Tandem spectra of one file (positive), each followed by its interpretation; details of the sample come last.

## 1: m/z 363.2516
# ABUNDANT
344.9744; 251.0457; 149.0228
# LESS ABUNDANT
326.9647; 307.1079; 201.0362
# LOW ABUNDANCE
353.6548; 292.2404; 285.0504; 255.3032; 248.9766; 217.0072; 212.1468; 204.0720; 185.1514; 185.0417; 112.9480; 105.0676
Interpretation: Ion formula probably C22H35O4+. Some main peaks are unassigned, so the spectrum may be mixed. RT = 0.3 min

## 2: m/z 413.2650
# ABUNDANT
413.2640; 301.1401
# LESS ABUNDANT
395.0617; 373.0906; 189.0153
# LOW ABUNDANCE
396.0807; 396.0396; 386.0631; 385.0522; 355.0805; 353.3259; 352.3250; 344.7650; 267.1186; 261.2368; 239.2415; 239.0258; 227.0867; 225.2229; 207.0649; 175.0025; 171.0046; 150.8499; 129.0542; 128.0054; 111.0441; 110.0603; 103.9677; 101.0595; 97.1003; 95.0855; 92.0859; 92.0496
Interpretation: [M+Na]+ of C24H38O4; a weak lead is Dioctyl Phthalate, CCCCCCCCOC(=O)c1ccccc1C(=O)OCCCCCCCC or something close to it. RT = 0.4 min.
Candidates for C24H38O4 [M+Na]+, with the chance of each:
- 0.53 Dioctyl Phthalate, CCCCCCCCOC(=O)c1ccccc1C(=O)OCCCCCCCC
- 0.11 Diisooctyl phthalate, CC(C)CCCCCOC(=O)c1ccccc1C(=O)OCCCCCC(C)C
- 0.06 CCCCCCC(C)OC(=O)c1ccccc1C(=O)OC(C)CCCCCC
- 0.30 not listed
Peak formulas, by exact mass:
- 95.0855 = C7H11+
- 111.0441 = C6H7O2+
- 129.0542 = C6H9O3+
- 189.0153 = C8H6NaO4+
- 207.0649 = C11H11O4+
- 301.1401 = C16H22NaO4+
- 413.2640 = C24H38NaO4+ precursor

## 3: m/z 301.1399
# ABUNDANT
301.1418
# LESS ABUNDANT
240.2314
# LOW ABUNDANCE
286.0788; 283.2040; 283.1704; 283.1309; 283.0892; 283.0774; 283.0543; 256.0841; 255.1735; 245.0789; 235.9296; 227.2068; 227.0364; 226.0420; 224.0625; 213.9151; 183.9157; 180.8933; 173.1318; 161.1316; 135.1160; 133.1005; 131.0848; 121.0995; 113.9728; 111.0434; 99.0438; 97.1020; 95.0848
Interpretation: Ion formula probably C16H22NaO4+. RT = 0.4 min

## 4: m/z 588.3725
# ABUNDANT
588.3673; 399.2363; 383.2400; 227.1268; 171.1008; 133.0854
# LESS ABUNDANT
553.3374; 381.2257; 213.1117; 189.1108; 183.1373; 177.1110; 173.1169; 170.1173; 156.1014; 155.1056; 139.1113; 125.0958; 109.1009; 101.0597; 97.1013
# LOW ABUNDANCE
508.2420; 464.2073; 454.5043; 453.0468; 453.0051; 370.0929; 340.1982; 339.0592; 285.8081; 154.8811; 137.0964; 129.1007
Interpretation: Formula candidates: C30H54NO10+ (100% of fragment height). Assuming C30H54NO10+: peaks explained: 553.3374 C30H49O9+, 399.2363 C21H35O7+, 383.2400 C21H35O6+, 381.2257 C21H33O6+, 227.1268 C12H19O4+, 213.1117 C11H17O4+, 189.1108 C9H17O4+, 183.1373 C11H19O2+, 177.1110 C8H17O4+, 173.1169 C9H17O3+, 171.1008 C9H15O3+, 170.1173 C9H16NO2+, 156.1014 C8H14NO2+, 155.1056 C9H15O2+, 139.1113 C9H15O+, 137.0964 C9H13O+, 133.0854 C6H13O3+, 125.0958 C8H13O+, 109.1009 C8H13+, 101.0597 C5H9O2+, 97.1013 C7H13+. Neutral losses: H2O + NH3 to 553.3374. RT = 0.5 min

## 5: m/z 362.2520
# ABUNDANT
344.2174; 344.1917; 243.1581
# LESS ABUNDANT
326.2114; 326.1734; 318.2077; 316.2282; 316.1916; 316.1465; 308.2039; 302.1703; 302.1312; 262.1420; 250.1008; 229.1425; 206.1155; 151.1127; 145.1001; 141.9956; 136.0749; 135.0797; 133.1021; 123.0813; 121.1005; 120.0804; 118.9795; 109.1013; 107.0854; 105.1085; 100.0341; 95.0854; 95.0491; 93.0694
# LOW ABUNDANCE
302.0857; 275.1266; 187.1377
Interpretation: Ion formula probably C18H36NO6+. RT = 0.5 min.
Peak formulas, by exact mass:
- 93.0694 = C7H9+
- 95.0491 = C6H7O+
- 95.0854 = C7H11+
- 107.0854 = C8H11+
- 109.1013 = C8H13+
- 120.0804 = C8H10N+
- 121.1005 = C9H13+
- 135.0797 = C9H11O+
- 136.0749 = C8H10NO+
- 145.1001 = C11H13+
- 229.1425 = C12H21O4+
- 243.1581 = C13H23O4+

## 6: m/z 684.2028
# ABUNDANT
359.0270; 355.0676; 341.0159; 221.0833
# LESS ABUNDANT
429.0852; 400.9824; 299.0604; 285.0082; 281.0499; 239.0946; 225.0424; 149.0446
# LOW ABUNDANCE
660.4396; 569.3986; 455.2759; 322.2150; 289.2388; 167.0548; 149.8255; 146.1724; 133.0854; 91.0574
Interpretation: Reads as siloxane background ion. RT = 0.5 min

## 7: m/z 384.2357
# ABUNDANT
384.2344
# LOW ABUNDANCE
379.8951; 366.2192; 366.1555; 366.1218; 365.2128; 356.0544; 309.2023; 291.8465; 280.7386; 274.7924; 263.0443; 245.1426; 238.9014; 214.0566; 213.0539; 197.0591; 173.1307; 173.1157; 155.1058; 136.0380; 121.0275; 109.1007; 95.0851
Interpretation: By mass alone: 155.1058 C9H15O2+, 109.1007 C8H13+, 95.0851 C7H11+. RT = 0.6 min

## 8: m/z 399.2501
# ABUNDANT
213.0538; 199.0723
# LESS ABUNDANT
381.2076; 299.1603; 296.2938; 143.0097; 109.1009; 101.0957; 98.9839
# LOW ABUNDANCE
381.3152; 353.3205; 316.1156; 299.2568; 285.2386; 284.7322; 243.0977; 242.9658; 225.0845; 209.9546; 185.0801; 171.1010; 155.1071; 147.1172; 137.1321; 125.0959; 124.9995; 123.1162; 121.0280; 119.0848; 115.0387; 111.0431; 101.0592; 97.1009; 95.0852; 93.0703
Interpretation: [M+H]+ of C18H39O7P; best candidate, uncertain: Tri(butoxyethyl)phosphate, CCCCOCCOP(=O)(OCCOCCCC)OCCOCCCC. RT = 0.7 min.
Candidates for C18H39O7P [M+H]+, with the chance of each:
- 0.59 Tri(butoxyethyl)phosphate, CCCCOCCOP(=O)(OCCOCCCC)OCCOCCCC
- 0.05 tris[1-(2-methylpropoxy)ethyl] phosphate, CC(C)COC(C)OP(=O)(OC(C)OCC(C)C)OC(C)OCC(C)C
- 0.03 tris[2-(2-methylpropoxy)ethyl] phosphate, CC(C)COCCOP(=O)(OCCOCC(C)C)OCCOCC(C)C
- 0.33 not listed
Peak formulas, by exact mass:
- 95.0852 = C7H11+
- 97.1009 = C7H13+
- 98.9839 = H4O4P+
- 101.0592 = C5H9O2+
- 101.0957 = C6H13O+
- 109.1009 = C8H13+
- 111.0431 = C6H7O2+
- 115.0387 = C5H7O3+
- 119.0848 = C9H11+
- 121.0280 = C7H5O2+
- 124.9995 = C2H6O4P+
- 125.0959 = C8H13O+
- 143.0097 = C2H8O5P+
- 171.1010 = C9H15O3+
- 199.0723 = C6H16O5P+
- 299.1603 = C12H28O6P+

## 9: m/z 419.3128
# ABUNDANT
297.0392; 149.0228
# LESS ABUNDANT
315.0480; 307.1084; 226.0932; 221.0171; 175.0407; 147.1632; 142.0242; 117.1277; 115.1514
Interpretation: Ion formula probably C26H43O4+. A better scan would help confirm this. RT = 0.8 min

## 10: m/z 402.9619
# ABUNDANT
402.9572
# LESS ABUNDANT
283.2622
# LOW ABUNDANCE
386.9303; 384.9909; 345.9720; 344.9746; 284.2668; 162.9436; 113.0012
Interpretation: Reads as inorganic or metal-containing ion. A better scan would help confirm this. RT = 0.8 min

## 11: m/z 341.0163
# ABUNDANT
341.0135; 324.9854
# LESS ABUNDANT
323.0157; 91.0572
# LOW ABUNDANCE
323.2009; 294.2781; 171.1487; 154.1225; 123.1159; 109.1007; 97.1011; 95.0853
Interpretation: Formula candidates: C14H14ClN2O2S2+ (46% of fragment height). By mass alone: 109.1007 C8H13+, 95.0853 C7H11+. RT = 0.9 min

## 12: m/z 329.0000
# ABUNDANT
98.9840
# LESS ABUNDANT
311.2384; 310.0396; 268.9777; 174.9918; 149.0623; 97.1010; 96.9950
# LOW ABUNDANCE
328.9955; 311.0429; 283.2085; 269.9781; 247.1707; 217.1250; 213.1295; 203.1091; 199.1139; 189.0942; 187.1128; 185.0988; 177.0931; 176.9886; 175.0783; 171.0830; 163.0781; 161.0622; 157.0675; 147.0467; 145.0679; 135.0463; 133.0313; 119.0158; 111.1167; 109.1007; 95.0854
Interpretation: Ion formula probably C10H14KN2O4S2+. RT = 1.0 min.
Candidates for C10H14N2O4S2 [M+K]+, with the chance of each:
- 0.42 sultiame, NS(=O)(=O)c1ccc(N2CCCCS2(=O)=O)cc1
- 0.58 not listed
Peak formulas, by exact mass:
- 95.0854 = C7H11+
- 96.9950 = CH5O3S+
- 97.1010 = C7H13+
- 98.9840 = C2H4KO2+
- 133.0313 = C5H9O2S+
- 147.0467 = C6H11O2S+
- 149.0623 = C6H13O2S+
- 161.0622 = C7H13O2S+
- 174.9918 = C5H5NO4S+•
- 176.9886 = C6H6KN2S+

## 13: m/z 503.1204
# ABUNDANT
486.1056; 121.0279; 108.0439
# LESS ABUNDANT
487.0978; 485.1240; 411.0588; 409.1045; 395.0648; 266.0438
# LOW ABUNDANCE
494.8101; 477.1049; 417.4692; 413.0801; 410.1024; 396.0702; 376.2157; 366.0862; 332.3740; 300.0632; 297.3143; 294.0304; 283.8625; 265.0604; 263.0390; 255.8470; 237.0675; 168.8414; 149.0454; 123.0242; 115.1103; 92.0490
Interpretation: By mass alone: 108.0439 C6H6NO+, 92.0490 C6H6N+. RT = 1.0 min

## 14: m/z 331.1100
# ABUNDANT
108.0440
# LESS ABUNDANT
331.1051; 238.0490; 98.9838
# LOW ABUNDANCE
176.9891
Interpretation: Formula candidates: C11H20N2NaO8+ (65% of fragment height). By mass alone: 108.0440 C6H6NO+. RT = 1.1 min

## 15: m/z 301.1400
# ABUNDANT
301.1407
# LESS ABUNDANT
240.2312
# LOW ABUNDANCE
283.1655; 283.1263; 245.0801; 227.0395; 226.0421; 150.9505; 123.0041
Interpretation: Ion formula probably C16H22NaO4+. RT = 1.6 min

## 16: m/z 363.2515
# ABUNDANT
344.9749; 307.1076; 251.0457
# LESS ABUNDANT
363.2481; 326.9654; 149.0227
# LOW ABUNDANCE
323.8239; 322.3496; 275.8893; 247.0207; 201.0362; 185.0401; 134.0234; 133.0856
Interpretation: Ion formula probably C22H35O4+. Some main peaks are unassigned, so the spectrum may be mixed. RT = 1.7 min

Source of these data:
Species: Homo sapiens
Acquired on: LTQ Orbitrap Velos
Preparation in this study: Lipids extracted from infected cells; LC-MS on LTQ Orbitrap Velos in positive ionization mode.
Dose: MOI 5
Time: 12 h post-infection
Material: cells
Method: lipidomics, positive ionization, LTQ Orbitrap Velos
Strain: 2B4
Treatment: mock infection
Project: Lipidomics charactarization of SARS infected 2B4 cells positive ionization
